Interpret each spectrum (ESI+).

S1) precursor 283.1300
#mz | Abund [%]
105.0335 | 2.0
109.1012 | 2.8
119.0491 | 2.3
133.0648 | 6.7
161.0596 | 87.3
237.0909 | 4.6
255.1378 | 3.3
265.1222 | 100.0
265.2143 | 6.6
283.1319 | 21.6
Tentative composition C16H20NaO3+. Observed at 9.6 min.

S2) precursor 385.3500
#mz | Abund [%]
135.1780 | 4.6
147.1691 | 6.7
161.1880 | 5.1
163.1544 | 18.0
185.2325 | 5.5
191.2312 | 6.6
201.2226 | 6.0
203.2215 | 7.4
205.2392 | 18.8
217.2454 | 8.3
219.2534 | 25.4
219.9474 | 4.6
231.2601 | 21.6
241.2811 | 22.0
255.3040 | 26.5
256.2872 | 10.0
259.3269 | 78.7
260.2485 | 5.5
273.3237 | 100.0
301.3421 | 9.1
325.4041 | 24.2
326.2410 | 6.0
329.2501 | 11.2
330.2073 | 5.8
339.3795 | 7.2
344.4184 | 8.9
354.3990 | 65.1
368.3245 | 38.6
Losses from the precursor: NH3 to 368.3245. Fragments with one fitting formula: 163.1544 C6H19N4O+. Observed at 21.0 min.

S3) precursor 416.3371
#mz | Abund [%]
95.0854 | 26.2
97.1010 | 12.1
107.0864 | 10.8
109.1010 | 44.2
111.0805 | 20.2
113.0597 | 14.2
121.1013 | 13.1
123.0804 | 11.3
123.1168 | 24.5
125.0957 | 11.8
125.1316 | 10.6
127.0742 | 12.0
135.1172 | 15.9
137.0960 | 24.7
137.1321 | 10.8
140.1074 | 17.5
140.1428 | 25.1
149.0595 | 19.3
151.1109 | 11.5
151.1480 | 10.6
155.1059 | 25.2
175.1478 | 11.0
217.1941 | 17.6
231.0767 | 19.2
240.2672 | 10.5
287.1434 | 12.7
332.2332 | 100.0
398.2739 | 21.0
Fragments with one fitting formula: 151.1480 C11H19+, 140.1428 C9H18N+, 140.1074 C8H14NO+, 137.1321 C10H17+, 135.1172 C10H15+, 125.1316 C9H17+, 123.1168 C9H15+, 121.1013 C9H13+, 109.1010 C8H13+, 107.0864 C8H11+, 97.1010 C7H13+, 95.0854 C7H11+. Formula candidates: C23H46NO5+, score 0.48. Observed at 12.4 min.

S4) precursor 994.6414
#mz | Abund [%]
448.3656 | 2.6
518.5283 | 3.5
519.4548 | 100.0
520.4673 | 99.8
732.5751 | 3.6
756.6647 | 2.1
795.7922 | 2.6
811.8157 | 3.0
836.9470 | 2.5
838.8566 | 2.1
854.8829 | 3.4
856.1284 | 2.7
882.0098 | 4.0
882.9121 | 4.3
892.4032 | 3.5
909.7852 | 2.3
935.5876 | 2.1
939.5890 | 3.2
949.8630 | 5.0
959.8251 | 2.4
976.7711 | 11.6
Tentative composition C46H84N13O11+. Observed at 19.2 min.

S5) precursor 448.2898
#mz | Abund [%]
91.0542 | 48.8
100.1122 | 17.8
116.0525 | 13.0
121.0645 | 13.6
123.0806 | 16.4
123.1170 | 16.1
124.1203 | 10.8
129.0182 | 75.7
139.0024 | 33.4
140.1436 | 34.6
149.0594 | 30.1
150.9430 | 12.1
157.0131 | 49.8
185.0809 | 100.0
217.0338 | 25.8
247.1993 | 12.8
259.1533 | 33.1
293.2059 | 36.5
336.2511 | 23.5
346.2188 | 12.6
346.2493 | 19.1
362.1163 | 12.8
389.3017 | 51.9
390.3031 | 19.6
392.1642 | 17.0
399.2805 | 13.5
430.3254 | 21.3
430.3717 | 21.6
Tentative composition C22H42NO8+. Estimated probability 0.57. Observed at 17.5 min.
Assigned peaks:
91.0542 C7H7+
100.1122 C6H14N+
121.0645 C8H9O+
123.0806 C8H11O+
123.1170 C9H15+
129.0182 C5H5O4+
140.1436 C9H18N+
149.0594 C9H9O2+
157.0131 C6H5O5+
185.0809 C9H13O4+
217.0338 C8H9O7+
259.1533 C13H23O5+

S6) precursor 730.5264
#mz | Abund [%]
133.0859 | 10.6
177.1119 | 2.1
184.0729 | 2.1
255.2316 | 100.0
[M+NH4]+ of C36H72O13; probably CCCCCCCCCCCCCC(=O)OCCOCCOCCOCCOCCOCCOCCOCCOCCOCCOCCO or a near isomer. Likely class: Fatty Acyls. Estimated probability 0.76. Observed at 19.8 min.
Candidates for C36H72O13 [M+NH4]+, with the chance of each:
0.76 CCCCCCCCCCCCCC(=O)OCCOCCOCCOCCOCCOCCOCCOCCOCCOCCOCCO
0.24 something else
Assigned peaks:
133.0859 C6H13O3+
255.2316 C16H31O2+

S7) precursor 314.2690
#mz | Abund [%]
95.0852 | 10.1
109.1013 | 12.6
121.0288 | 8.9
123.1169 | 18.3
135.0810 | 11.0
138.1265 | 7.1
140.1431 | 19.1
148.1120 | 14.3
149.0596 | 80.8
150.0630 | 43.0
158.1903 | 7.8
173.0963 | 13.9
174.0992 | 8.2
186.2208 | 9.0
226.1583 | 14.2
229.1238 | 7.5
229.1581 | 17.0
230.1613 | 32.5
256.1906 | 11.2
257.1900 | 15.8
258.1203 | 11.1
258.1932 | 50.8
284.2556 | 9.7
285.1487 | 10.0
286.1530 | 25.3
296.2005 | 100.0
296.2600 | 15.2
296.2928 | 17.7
Losses from the precursor: H2O to 296.2600. Fragments with one fitting formula: 158.1903 C10H24N+, 140.1431 C9H18N+, 123.1169 C9H15+, 109.1013 C8H13+, 95.0852 C7H11+. Observed at 11.4 min.

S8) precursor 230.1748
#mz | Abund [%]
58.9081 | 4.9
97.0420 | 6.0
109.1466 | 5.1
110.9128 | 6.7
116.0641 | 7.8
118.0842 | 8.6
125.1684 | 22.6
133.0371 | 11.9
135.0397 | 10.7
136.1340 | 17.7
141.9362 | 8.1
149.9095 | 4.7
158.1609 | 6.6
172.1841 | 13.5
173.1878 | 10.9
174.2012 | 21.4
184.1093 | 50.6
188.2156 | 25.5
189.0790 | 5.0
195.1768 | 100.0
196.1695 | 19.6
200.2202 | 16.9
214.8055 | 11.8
Tentative composition C12H24NO3+. Much of the strong signal is not assigned to this ion. Observed at 6.0 min.

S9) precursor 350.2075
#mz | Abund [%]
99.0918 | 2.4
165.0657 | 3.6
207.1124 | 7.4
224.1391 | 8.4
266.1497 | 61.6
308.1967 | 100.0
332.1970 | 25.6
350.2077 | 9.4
Likely formula C18H27N3O4 ([M+H]+, ion C18H28N3O4+). Estimated probability 0.74. Observed at 7.0 min.
Assigned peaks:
207.1124 C11H15N2O2+
224.1391 C11H18N3O2+
266.1497 C13H20N3O3+ (C5H8O lost)
308.1967 C16H26N3O3+ (C2H2O lost)
332.1970 C18H26N3O3+ (H2O lost)
350.2077 C18H28N3O4+ (precursor)

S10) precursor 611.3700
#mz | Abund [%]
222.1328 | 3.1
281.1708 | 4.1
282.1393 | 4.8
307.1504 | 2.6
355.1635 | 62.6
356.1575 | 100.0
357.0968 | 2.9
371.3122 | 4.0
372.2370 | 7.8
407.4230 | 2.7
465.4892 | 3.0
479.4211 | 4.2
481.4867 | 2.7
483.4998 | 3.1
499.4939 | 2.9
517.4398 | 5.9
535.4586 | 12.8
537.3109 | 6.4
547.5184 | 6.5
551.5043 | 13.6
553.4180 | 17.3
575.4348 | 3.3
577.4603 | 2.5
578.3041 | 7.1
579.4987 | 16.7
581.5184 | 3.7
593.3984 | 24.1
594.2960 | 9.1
Likely siloxane background ion. This scan alone may not settle the call. Estimated probability 0.93. Observed at 6.6 min.

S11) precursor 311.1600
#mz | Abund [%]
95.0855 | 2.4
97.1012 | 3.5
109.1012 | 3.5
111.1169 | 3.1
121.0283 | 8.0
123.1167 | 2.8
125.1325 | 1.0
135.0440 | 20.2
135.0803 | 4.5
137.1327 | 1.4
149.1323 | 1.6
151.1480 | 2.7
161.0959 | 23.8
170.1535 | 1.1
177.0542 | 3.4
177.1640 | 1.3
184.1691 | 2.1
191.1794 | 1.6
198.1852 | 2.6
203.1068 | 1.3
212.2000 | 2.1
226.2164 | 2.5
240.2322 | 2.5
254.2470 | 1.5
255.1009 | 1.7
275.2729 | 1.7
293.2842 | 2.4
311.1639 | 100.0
Fragments with one fitting formula: 151.1480 C11H19+, 149.1323 C11H17+, 137.1327 C10H17+, 123.1167 C9H15+, 111.1169 C8H15+, 109.1012 C8H13+, 97.1012 C7H13+, 95.0855 C7H11+. Formula candidates: C15H23N2O5+, score 0.19. Observed at 21.9 min.

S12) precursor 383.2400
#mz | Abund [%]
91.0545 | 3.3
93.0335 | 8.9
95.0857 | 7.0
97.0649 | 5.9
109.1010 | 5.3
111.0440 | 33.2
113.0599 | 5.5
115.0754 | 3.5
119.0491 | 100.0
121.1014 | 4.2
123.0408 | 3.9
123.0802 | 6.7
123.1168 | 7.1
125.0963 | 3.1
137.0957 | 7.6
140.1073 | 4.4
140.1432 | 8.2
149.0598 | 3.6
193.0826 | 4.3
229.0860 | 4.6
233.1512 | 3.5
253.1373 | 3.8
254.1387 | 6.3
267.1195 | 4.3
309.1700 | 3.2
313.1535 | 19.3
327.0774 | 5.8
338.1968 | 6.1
Fragments with one fitting formula: 140.1432 C9H18N+, 123.1168 C9H15+, 109.1010 C8H13+, 95.0857 C7H11+. Observed at 6.5 min.

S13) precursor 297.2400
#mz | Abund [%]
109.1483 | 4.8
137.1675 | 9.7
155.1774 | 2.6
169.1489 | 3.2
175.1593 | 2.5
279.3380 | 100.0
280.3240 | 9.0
Tentative composition C18H33O3+. This scan alone may not settle the call. Much of the strong signal is not assigned to this ion. Observed at 17.6 min.

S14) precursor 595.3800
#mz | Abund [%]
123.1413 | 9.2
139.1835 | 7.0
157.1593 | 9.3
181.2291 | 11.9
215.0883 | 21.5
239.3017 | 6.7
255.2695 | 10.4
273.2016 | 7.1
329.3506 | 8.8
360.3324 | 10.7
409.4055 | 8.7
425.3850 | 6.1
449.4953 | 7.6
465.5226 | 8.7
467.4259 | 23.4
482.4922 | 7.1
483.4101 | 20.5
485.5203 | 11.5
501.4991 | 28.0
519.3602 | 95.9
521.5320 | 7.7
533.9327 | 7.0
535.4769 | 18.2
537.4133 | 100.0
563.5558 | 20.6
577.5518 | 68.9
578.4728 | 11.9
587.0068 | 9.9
Fragments with one fitting formula: 157.1593 C10H21O+. Observed at 7.0 min.

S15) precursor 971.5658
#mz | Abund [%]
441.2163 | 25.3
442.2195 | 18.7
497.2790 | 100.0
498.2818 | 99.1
Tentative composition C56H86NaO8P2+. This ion alone may not settle the call. Estimated probability 0.70. Observed at 20.3 min.

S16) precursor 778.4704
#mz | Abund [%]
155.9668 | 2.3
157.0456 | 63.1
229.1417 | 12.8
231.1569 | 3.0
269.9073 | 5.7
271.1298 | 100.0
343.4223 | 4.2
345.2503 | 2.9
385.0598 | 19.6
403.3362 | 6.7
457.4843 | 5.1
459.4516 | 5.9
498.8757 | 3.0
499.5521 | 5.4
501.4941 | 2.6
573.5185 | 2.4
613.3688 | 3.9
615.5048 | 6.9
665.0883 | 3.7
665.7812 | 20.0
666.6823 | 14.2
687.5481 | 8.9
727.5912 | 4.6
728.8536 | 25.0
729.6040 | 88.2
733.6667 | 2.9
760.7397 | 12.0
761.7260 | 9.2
Tentative composition C42H68NO12+. Much of the strong signal is not assigned to this ion. Observed at 19.5 min.

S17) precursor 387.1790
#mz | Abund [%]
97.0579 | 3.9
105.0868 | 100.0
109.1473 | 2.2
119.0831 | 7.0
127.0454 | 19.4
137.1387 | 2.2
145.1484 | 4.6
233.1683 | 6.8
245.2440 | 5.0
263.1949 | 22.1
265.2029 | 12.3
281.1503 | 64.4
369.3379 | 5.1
Tentative composition C22H27O6+. This ion alone may not settle the call. Much of the strong signal is not assigned to this ion. Observed at 7.4 min.

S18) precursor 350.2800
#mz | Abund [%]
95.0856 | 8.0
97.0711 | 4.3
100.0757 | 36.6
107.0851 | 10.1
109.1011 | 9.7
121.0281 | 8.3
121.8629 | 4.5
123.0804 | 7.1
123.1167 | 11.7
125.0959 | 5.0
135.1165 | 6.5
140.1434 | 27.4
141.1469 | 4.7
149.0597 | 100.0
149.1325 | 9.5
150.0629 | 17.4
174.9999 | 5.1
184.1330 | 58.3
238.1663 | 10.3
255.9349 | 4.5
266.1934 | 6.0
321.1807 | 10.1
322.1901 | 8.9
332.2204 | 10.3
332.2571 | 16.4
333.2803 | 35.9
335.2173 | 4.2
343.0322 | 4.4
Fragments with one fitting formula: 149.1325 C11H17+, 140.1434 C9H18N+, 135.1165 C10H15+, 123.1167 C9H15+, 109.1011 C8H13+, 107.0851 C8H11+, 95.0856 C7H11+. Formula candidates: C20H36N3O2+, score 0.09. Observed at 12.0 min.

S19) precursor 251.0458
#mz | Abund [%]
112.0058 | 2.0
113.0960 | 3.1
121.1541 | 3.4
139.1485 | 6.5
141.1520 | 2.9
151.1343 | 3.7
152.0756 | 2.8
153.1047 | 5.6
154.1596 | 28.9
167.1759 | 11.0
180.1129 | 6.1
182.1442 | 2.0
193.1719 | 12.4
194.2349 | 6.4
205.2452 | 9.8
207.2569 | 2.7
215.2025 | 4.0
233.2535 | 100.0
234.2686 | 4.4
No confident match or formula. Observed at 19.0 min.

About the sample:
Organism or sample type: Homo sapiens
Mass spectrometer: LTQ Orbitrap Velos
Time: 24 h
Material: primary human airway epithelial cells
Treatment: icMERS-CoV infection
Method: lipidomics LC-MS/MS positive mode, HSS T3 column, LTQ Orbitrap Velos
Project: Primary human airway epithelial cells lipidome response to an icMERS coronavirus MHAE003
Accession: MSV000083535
